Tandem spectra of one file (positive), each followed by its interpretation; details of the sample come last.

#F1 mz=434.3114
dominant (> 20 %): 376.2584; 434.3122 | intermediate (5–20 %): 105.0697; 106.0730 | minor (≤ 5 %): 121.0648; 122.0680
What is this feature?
Fragments with one fitting formula: 105.0697 C8H9+. Formula: undetermined. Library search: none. It comes off at 8.0 min.

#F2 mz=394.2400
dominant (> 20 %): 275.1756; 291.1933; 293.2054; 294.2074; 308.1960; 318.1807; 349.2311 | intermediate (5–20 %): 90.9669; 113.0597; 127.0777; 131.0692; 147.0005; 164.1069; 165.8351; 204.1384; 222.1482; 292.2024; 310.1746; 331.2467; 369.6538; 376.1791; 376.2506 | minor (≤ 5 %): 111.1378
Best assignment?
Fragments with one fitting formula: 164.1069 C10H14NO+, 113.0597 C6H9O2+. Formula: undetermined. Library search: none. It comes off at 6.9 min.

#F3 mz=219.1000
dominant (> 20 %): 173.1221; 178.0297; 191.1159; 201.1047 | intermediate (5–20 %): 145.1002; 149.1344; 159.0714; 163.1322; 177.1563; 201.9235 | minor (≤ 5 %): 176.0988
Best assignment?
The ion is C13H15O3+. This scan alone may not settle the call. Some main peaks are unassigned, so the spectrum may be mixed. It comes off at 6.7 min.

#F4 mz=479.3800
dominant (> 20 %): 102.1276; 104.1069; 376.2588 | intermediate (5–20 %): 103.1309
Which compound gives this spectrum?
Fragments with one fitting formula: 104.1069 C5H14NO+, 102.1276 C6H16N+. Formula: undetermined. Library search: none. It comes off at 9.0 min.

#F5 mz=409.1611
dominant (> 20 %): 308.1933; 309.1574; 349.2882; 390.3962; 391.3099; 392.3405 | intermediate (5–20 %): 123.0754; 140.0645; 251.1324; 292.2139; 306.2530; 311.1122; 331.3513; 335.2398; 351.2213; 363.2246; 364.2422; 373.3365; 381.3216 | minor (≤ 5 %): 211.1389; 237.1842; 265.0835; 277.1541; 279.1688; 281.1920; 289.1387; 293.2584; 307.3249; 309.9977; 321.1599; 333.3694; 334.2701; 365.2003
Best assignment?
Tentative composition C22H26NaO6+. Another ion of the same compound would help confirm this. Some main peaks are unassigned, so the spectrum may be mixed. It comes off at 7.7 min.

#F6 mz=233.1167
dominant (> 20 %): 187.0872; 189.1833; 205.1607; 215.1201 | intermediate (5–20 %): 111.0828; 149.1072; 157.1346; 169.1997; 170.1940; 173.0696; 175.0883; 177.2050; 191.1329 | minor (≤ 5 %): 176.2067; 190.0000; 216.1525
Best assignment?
The ion is C14H17O3+. This scan alone may not settle the call. Some main peaks are unassigned, so the spectrum may be mixed. It comes off at 7.2 min.

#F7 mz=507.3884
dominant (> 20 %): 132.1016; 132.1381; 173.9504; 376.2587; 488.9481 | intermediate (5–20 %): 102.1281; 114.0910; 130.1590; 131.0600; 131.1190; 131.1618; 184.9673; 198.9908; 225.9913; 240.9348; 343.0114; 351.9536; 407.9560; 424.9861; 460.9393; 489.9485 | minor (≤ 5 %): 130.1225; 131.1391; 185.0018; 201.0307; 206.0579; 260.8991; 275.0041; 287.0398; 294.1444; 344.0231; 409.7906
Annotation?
Fragments with one fitting formula: 132.1381 C7H18NO+, 132.1016 C6H14NO2+, 131.0600 C8H7N2+, 130.1590 C8H20N+, 114.0910 C6H12NO+, 102.1281 C6H16N+. Formula: undetermined. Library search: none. It comes off at 8.8 min.

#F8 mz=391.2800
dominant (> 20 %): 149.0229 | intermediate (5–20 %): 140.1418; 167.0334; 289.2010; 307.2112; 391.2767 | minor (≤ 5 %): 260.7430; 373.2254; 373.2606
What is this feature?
Tentative composition C22H40NaO4+. It comes off at 7.0 min.

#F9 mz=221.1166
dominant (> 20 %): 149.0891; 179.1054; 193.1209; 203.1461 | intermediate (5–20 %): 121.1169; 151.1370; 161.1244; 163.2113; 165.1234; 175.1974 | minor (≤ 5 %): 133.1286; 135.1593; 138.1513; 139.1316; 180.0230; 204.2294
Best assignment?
The ion is C13H17O3+. This scan alone may not settle the call. Some main peaks are unassigned, so the spectrum may be mixed. It comes off at 7.5 min.

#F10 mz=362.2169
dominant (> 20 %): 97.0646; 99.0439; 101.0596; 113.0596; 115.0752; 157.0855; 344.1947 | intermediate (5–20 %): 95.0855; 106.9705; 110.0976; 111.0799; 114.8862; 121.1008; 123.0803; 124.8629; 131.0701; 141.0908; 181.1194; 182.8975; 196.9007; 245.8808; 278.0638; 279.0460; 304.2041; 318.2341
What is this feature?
Fragments with one fitting formula: 157.0855 C8H13O3+, 141.0908 C8H13O2+, 131.0701 C6H11O3+, 123.0803 C8H11O+, 121.1008 C9H13+, 115.0752 C6H11O2+, 113.0596 C6H9O2+, 101.0596 C5H9O2+, 99.0439 C5H7O2+, 97.0646 C6H9O+, 95.0855 C7H11+. Formula: undetermined. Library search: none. It comes off at 6.7 min.

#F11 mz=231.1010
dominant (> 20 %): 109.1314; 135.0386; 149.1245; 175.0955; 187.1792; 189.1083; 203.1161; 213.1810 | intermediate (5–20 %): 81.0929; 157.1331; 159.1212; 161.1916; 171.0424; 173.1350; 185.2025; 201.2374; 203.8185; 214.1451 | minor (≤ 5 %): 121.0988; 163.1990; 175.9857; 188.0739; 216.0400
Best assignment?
The ion is C14H15O3+. This scan alone may not settle the call. Some main peaks are unassigned, so the spectrum may be mixed. It comes off at 7.7 min.

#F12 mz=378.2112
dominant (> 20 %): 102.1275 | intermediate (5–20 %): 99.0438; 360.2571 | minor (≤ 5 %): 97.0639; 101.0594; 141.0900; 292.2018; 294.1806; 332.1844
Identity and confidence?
Tentative composition C17H32NO8+. The call may need more than this one scan. Estimated probability 0.54. It comes off at 7.4 min.
Annotated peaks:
- 99.0438: C5H7O2+

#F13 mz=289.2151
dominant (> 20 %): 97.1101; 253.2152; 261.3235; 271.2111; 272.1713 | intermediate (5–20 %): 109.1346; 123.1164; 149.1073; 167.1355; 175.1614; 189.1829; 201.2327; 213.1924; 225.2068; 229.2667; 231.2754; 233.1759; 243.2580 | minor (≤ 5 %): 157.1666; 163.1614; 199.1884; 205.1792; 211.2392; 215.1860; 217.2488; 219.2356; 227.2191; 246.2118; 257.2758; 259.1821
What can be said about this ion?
Tentative composition C19H29O2+. Some main peaks are unassigned, so the spectrum may be mixed. It comes off at 7.9 min.

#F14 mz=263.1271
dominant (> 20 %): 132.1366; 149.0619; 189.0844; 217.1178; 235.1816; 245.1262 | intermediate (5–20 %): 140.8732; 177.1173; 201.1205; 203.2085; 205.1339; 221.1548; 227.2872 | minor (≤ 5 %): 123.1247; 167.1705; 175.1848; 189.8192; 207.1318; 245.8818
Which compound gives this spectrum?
The ion is C15H19O4+. This scan alone may not settle the call. Some main peaks are unassigned, so the spectrum may be mixed. It comes off at 7.3 min.

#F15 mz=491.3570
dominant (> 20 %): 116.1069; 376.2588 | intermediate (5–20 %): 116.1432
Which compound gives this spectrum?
Fragments with one fitting formula: 116.1432 C7H18N+, 116.1069 C6H14NO+. Ranked ion formulas (unconfirmed): C27H47N4O4+, score 0.29. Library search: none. It comes off at 8.7 min.

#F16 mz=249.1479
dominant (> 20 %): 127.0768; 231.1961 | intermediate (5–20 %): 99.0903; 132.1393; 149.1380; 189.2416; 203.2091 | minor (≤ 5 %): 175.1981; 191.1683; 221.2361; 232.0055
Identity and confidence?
The ion is C15H21O3+. This scan alone may not settle the call. It comes off at 7.8 min.

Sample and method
Organism: Homo sapiens
Instrument: LTQ Orbitrap Velos
Sample: treatment: icMERS-CoV infection; extract: MPLEx chloroform/methanol, organic phase; method: lipidomics, positive mode, LTQ Orbitrap Velos, HSS T3 column; time: 0 h; material: primary human airway epithelial cells
Title: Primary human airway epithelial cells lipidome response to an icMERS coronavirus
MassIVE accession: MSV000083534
